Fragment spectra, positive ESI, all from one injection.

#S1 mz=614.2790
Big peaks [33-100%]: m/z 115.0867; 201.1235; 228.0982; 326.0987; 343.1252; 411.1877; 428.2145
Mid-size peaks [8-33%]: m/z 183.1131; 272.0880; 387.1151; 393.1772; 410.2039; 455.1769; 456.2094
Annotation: Small ions: 115.0867 C5H11N2O+. It comes off at 1.6 min.

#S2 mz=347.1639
Big peaks [33-100%]: m/z 227.1394 [C11H19N2O3+ loss of C4H8O2S]; 247.1293 [C10H19N2O5+ loss of C5H8S]; 347.1639 [C15H27N2O5S+ precursor]
Mid-size peaks [8-33%]: m/z 201.1236 [C9H17N2O3+ loss of C6H10O2S]; 239.1394 [C12H19N2O3+ loss of C3H8O2S]; 257.1499 [C12H21N2O4+ loss of C3H6OS]; 329.1529 [C15H25N2O4S+ loss of H2O]
Small peaks [0-8%]: m/z 132.1021 [C6H14NO2+]; 183.0767 [C8H11N2O3+ loss of C7H16O2S]; 187.0716 [C7H11N2O4+ loss of C8H16OS]; 215.1030 [C9H15N2O4+ loss of C6H12OS]; 233.1134 [C9H17N2O5+ loss of C6H10S]; 248.1328; 284.1136
Annotation: Best ion formula, uncertain: C15H27N2O5S+. (p = 0.57). It comes off at 1.7 min.

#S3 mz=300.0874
Big peaks [33-100%]: m/z 201.1236; 272.0921 [C15H14NO4+ loss of CO]; 300.0869 [C16H14NO5+ precursor]
Mid-size peaks [8-33%]: m/z 144.0446 [C9H6NO+ loss of C7H8O4]; 155.1182; 156.1385; 183.1131; 208.0760 [C14H10NO+ loss of C2H4O4]; 210.0917 [C14H12NO+ loss of C2H2O4]; 211.1080; 226.0867 [C14H12NO2+ loss of C2H2O3]; 236.0710 [C15H10NO2+ loss of CH2O2 + H2O]; 254.0815 [C15H12NO3+ loss of CH2O2]; 284.1035
Annotation: Likely formula C16H13NO5 ([M+H]+, ion C16H14NO5+). (p = 0.83). It comes off at 1.7 min.

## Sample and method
Species: Lysinibacillus sp. BK089
Acquired on: Q Exactive
Sample metadata: method: C18 reverse phase, positive mode, Q Exactive; extract: methanol-water (1:1); material: culture supernatant; strain: Lysinibacillus sp. BK089; medium: R2A
Dataset: Populus trees 153 microbial isolates
